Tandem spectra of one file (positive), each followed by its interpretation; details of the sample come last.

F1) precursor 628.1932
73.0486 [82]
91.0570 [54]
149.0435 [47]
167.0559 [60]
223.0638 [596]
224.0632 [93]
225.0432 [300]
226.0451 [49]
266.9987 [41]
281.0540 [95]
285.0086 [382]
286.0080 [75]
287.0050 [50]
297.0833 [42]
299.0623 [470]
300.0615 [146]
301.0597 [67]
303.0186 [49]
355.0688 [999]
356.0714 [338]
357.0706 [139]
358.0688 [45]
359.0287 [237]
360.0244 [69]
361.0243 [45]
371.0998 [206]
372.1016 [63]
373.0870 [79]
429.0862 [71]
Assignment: Reads as siloxane background ion. Confidence 0.95. tR 553 s.

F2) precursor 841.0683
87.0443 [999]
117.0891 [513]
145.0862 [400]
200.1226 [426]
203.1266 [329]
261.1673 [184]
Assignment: By mass alone: 145.0862 C7H13O3+, 87.0443 C4H7O2+. No confident formula. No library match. tR 630 s.

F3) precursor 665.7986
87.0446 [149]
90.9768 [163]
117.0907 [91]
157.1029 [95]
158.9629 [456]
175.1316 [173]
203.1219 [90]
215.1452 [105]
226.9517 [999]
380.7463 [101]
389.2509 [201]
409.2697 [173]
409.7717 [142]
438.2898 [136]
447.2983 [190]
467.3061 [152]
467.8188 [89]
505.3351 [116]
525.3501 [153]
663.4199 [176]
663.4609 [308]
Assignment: By mass alone: 117.0907 C6H13O2+, 87.0446 C4H7O2+. No confident formula. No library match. tR 685 s.

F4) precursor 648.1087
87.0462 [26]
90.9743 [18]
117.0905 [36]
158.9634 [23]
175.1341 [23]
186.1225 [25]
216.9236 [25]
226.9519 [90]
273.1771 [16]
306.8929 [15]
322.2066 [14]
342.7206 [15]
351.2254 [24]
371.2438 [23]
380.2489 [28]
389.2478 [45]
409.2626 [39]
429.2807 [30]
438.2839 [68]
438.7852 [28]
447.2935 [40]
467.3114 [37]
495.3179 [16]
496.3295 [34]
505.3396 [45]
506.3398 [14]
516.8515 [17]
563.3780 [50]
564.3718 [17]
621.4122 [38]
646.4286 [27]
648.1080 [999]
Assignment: Reads as inorganic or metal-containing ion. This scan alone may not settle the call. Confidence 0.77. tR 672 s.

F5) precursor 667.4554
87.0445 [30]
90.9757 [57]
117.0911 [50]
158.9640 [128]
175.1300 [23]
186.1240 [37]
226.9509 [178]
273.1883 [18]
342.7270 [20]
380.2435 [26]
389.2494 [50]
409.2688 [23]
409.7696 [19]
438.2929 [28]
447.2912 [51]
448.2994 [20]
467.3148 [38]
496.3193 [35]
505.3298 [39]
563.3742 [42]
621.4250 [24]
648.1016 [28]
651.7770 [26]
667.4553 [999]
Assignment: By mass alone: 117.0911 C6H13O2+, 87.0445 C4H7O2+. No confident formula. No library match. tR 687 s.

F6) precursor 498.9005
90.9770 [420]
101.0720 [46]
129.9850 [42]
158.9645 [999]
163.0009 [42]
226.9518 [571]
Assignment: Likely salt cluster ion: C7H3O10F6Na6+. Confidence 0.96. tR 689 s.

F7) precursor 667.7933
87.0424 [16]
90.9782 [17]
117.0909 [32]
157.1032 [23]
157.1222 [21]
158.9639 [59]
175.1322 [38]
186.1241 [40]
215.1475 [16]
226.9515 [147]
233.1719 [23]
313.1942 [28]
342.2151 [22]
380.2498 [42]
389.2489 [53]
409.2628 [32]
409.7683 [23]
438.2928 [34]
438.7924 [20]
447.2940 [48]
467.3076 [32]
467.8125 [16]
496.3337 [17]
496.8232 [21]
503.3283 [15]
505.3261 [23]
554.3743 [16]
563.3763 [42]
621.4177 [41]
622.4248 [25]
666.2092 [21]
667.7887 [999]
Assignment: Reads as inorganic or metal-containing ion. This scan alone may not settle the call. Confidence 0.77. tR 689 s.

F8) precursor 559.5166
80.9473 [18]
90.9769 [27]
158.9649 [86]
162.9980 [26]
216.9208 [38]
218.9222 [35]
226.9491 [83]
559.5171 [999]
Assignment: Ion formula C34H68N2NaO2+; adduct and structure open. This ion alone may not settle the call. tR 695 s.

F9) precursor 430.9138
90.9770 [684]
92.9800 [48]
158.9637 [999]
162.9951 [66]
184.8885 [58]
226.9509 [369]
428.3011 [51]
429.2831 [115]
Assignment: Likely salt cluster ion: C6H6O12Na7+. Confidence 0.84. tR 698 s.

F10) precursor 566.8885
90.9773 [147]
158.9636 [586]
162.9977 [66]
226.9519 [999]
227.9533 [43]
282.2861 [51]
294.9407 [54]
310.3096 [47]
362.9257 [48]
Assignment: Reads as inorganic or metal-containing ion. Confidence 0.80. tR 671 s.

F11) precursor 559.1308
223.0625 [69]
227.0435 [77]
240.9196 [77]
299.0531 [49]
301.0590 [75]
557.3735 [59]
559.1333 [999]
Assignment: Reads as siloxane background ion. This scan alone may not settle the call. Confidence 0.93. tR 519 s.

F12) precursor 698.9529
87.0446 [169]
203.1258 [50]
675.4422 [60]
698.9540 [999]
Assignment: Reads as siloxane background ion. This scan alone may not settle the call. Confidence 0.93. tR 579 s.

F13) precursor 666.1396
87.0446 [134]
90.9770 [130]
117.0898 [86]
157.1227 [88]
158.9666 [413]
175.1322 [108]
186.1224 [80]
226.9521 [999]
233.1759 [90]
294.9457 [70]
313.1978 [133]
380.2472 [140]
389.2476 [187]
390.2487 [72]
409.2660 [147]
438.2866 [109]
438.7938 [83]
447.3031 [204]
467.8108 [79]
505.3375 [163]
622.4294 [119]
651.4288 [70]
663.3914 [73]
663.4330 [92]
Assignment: By mass alone: 157.1227 C9H17O2+, 87.0446 C4H7O2+. No confident formula. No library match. tR 687 s.

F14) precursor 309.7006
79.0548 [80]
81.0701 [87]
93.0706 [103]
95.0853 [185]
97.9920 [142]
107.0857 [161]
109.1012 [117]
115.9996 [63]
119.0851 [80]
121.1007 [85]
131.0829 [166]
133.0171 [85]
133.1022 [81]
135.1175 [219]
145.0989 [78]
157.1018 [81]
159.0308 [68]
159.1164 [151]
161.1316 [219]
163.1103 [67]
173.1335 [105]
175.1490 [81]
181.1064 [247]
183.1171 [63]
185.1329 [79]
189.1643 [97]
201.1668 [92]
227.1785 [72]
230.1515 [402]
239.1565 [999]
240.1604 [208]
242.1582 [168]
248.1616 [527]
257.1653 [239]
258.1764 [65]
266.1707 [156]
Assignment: By mass alone: 109.1012 C8H13+, 107.0857 C8H11+, 95.0853 C7H11+, 81.0701 C6H9+. No confident formula. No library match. tR 459 s.

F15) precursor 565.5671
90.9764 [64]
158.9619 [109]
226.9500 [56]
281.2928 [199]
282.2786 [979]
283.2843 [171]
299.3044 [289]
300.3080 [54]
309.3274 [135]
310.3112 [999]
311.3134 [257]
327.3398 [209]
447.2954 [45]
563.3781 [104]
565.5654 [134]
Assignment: Ion formula probably C36H73N2O2+. The call may need more than this one scan. Confidence 0.83. tR 615 s.
Structure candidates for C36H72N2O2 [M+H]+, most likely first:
  0.11 N-[2-(hexadecanoylamino)ethyl]octadecanamide, CCCCCCCCCCCCCCCCCC(=O)NCCNC(=O)CCCCCCCCCCCCCCC
  0.05 CCCCCCCCCCCCCCCC(=O)NCCN(CC)C(=O)CCCCCCCCCCCCCCC (in silico)
  0.84 none of these
Assigned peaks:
  282.2786 C18H36NO+
  299.3044 C18H39N2O+
  310.3112 C20H40NO+
  565.5654 C36H73N2O2+ precursor

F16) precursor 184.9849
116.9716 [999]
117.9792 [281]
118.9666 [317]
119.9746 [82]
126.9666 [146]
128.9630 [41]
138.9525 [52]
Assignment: Reads as inorganic or metal-containing ion. Confidence 0.80. tR 692 s.

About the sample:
Species: Mus musculus
Acquired on: maXis
Preparation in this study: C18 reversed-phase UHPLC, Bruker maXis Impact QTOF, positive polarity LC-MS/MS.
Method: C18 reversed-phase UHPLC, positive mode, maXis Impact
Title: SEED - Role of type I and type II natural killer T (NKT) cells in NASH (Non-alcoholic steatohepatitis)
Keywords: metabolomics, Non-alcoholic steatohepatitis
Accession: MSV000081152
